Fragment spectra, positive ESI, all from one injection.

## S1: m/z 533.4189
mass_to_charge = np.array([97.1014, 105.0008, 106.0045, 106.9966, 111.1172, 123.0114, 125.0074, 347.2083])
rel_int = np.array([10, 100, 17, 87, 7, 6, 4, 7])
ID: Fragments with one fitting formula: 111.1172 C8H15+, 97.1014 C7H13+. No confident formula. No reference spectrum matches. tR 16.9 min.

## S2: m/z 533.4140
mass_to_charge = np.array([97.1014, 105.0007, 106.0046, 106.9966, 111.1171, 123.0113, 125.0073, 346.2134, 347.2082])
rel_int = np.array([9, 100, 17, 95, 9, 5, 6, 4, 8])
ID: Fragments with one fitting formula: 111.1171 C8H15+, 97.1014 C7H13+. No confident formula. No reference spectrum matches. tR 17.1 min.

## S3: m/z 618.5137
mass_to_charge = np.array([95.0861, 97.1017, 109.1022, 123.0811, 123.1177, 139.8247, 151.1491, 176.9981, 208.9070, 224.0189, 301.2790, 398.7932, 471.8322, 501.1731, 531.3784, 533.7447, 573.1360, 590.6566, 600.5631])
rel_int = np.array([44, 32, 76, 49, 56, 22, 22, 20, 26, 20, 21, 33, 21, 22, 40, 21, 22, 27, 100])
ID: Fragments with one fitting formula: 151.1491 C11H19+, 123.1177 C9H15+, 123.0811 C8H11O+, 109.1022 C8H13+, 97.1017 C7H13+, 95.0861 C7H11+. No confident formula. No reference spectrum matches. tR 17.1 min.

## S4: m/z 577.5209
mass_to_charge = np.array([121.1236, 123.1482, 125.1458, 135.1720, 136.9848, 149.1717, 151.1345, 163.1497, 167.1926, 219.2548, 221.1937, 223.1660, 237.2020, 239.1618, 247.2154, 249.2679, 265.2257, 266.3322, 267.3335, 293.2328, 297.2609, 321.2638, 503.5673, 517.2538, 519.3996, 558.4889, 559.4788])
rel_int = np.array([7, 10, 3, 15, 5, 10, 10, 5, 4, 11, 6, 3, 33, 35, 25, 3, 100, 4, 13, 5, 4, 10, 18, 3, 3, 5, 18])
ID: Ion formula probably C37H69O4+. A better scan would help confirm this. Some main peaks are unassigned, so the spectrum may be mixed. tR 17.1 min.

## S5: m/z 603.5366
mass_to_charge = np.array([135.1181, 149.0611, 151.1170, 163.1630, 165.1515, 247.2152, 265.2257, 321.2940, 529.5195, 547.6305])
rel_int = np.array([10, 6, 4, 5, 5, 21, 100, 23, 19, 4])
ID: Ion formula probably C39H71O4+. Some main peaks are unassigned, so the spectrum may be mixed. tR 17.2 min.

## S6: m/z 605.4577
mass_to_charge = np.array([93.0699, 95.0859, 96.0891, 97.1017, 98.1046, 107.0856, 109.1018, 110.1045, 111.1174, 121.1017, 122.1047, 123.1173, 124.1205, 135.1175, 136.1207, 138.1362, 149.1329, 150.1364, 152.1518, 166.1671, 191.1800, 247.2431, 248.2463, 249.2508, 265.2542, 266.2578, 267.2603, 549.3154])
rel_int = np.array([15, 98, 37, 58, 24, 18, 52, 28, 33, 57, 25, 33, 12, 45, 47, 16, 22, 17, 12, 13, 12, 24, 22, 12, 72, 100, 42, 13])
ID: Ion formula probably C32H65N2O6S+. Another ion of the same compound would help confirm this. tR 17.2 min.
Fragment ions: 265.2542 = C18H33O+ | 247.2431 = C18H31+ | 191.1800 = C14H23+ | 149.1329 = C11H17+ | 135.1175 = C10H15+ | 123.1173 = C9H15+ | 121.1017 = C9H13+ | 111.1174 = C8H15+ | 109.1018 = C8H13+ | 107.0856 = C8H11+ | 97.1017 = C7H13+ | 95.0859 = C7H11+ | 93.0699 = C7H9+

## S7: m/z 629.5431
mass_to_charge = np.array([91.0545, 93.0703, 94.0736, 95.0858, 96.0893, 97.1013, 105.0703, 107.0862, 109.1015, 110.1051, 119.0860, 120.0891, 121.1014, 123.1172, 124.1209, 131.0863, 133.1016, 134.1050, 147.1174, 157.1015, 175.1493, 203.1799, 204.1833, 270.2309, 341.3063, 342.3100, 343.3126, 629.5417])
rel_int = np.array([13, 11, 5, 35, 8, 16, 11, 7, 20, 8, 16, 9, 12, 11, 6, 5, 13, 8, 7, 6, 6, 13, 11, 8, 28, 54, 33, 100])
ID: Fragments with one fitting formula: 157.1015 C12H13+, 147.1174 C11H15+, 133.1016 C10H13+, 131.0863 C10H11+, 123.1172 C9H15+, 121.1014 C9H13+, 119.0860 C9H11+, 109.1015 C8H13+, 107.0862 C8H11+, 105.0703 C8H9+, 97.1013 C7H13+, 95.0858 C7H11+, 93.0703 C7H9+, 91.0545 C7H7+. Often a marker: 91.0545 (benzyl or tropylium); isomers are possible. No confident formula. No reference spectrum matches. tR 17.2 min.

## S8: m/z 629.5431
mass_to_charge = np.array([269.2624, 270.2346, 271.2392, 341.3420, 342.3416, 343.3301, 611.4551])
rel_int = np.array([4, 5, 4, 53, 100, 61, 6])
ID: Ion formula probably C41H71O4+. What was isolated is the M+2 isotope of that ion. tR 17.3 min.

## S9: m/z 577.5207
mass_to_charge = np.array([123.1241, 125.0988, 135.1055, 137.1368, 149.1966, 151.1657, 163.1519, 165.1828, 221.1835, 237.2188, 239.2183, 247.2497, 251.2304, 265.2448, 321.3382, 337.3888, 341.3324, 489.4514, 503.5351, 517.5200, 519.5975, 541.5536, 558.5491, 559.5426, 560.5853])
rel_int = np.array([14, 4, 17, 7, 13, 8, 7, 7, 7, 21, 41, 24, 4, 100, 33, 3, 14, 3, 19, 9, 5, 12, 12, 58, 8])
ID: Ion formula C37H69O4+; adduct and structure open. A better scan would help confirm this. Some main peaks are unassigned, so the spectrum may be mixed. tR 17.3 min.

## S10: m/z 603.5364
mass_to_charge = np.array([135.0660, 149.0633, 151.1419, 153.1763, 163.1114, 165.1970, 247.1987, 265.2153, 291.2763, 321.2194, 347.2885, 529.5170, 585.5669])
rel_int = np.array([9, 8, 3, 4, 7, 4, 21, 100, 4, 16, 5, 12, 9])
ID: Ion formula probably C39H71O4+. tR 17.3 min.

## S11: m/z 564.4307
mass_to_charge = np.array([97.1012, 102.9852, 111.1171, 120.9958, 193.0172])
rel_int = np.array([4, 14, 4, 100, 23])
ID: Ion C30H62NO6S+, likely [M+NH4]+ of C30H58O6S; structure open. tR 17.3 min.
Possible structures for C30H58O6S [M+NH4]+ (probability): Propanoic acid, 3,3'-sulfonylbis-, didodecyl ester, CCCCCCCCCCCCOC(=O)CCS(=O)(=O)CCC(=O)OCCCCCCCCCCCC, p=46% | not listed, p=54%
Fragment ions: 193.0172 = C6H9O5S+ | 120.9958 = C3H5O3S+ | 111.1171 = C8H15+ | 102.9852 = C3H3O2S+

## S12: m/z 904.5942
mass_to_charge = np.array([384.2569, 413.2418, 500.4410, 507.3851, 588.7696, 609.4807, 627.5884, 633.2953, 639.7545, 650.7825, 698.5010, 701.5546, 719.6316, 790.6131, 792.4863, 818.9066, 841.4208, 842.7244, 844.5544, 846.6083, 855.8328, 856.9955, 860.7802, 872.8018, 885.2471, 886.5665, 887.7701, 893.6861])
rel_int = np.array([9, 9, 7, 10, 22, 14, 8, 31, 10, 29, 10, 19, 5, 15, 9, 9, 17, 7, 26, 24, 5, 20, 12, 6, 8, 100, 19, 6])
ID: Ion formula probably C47H87NO13P+. A better scan would help confirm this. Some main peaks are unassigned, so the spectrum may be mixed. tR 17.4 min.

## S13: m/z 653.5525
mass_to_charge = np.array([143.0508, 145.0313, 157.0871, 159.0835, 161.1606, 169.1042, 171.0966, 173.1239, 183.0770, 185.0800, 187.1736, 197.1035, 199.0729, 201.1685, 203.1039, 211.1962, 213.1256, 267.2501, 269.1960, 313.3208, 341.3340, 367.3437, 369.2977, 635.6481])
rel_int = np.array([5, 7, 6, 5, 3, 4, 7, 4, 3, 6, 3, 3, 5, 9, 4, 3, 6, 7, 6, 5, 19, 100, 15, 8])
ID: Ion formula C43H73O4+; adduct and structure open. A better scan would help confirm this. Some main peaks are unassigned, so the spectrum may be mixed. tR 17.4 min.

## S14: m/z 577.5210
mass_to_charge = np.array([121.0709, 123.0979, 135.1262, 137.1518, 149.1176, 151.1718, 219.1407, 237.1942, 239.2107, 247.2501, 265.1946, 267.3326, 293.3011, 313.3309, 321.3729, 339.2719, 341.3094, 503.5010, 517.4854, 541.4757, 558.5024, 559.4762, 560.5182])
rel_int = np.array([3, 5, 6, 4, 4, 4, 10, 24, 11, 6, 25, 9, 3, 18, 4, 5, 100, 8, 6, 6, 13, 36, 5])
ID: Ion formula probably C37H69O4+. A better scan would help confirm this. Some main peaks are unassigned, so the spectrum may be mixed. tR 17.4 min.

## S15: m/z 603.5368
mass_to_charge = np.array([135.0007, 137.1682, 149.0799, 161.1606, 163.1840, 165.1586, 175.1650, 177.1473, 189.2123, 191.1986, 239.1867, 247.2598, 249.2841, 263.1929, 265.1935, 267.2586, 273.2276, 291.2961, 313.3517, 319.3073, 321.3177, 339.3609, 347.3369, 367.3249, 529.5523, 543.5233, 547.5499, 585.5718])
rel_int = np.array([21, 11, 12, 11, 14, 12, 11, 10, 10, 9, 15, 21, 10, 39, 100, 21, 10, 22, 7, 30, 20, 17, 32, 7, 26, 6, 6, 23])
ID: Ion formula probably C39H71O4+. Some main peaks are unassigned, so the spectrum may be mixed. tR 17.5 min.

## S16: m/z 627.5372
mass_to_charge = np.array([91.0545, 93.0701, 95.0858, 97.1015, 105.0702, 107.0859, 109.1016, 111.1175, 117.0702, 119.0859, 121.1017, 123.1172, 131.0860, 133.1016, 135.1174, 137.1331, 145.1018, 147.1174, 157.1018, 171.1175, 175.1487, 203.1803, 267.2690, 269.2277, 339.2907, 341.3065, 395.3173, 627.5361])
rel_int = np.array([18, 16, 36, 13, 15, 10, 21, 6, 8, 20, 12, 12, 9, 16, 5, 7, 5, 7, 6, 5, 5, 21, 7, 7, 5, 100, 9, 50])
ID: Ion formula probably C41H71O4+. tR 17.5 min.
Fragment ions: 627.5361 = C41H71O4+ precursor | 395.3173 = C24H43O4+ | 341.3065 = C21H41O3+ | 339.2907 = C21H39O3+ | 269.2277 = C20H29+ | 267.2690 = C18H35O+ | 203.1803 = C15H23+ | 175.1487 = C13H19+ | 171.1175 = C13H15+ | 157.1018 = C12H13+ | 147.1174 = C11H15+ | 145.1018 = C11H13+ | 137.1331 = C10H17+ | 135.1174 = C10H15+ | 133.1016 = C10H13+ | 131.0860 = C10H11+ | 123.1172 = C9H15+ | 121.1017 = C9H13+ | 119.0859 = C9H11+ | 117.0702 = C9H9+ | 111.1175 = C8H15+ | 109.1016 = C8H13+ | 107.0859 = C8H11+ | 105.0702 = C8H9+ | 97.1015 = C7H13+ | 95.0858 = C7H11+ | 93.0701 = C7H9+ | 91.0545 = C7H7+

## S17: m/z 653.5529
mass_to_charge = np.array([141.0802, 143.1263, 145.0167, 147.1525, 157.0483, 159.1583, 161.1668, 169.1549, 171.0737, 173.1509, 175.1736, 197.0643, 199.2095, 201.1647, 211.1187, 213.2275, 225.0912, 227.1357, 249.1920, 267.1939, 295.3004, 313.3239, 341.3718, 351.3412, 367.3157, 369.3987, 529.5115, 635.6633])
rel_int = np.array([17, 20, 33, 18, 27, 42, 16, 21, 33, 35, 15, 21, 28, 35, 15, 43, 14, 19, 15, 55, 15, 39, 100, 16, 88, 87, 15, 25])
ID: Ion formula C43H73O4+; adduct and structure open. A better scan would help confirm this. Some main peaks are unassigned, so the spectrum may be mixed. tR 17.5 min.

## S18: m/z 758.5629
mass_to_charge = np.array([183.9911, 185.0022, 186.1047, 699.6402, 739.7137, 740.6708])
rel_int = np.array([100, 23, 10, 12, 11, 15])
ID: Ion formula probably C42H79NO8P+. What was isolated is the M+2 isotope of that ion. tR 17.6 min.

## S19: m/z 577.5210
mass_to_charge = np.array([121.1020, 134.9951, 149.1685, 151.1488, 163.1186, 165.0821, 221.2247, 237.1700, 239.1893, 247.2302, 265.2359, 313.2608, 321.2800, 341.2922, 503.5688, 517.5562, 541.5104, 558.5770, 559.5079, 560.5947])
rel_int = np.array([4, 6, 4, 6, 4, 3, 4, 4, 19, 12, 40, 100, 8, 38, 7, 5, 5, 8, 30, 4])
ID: Ion formula probably C37H69O4+. Some main peaks are unassigned, so the spectrum may be mixed. tR 17.6 min.

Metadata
Source: Homo sapiens
Instrument: LTQ Orbitrap Velos
Study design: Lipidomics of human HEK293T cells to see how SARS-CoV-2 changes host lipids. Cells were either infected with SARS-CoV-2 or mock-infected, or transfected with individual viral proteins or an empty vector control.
Sample: treatment: SARS-CoV-2 infection (USA-WA1/2020); strain: HEK293T-ACE2; material: cells; time: 24 h
Title: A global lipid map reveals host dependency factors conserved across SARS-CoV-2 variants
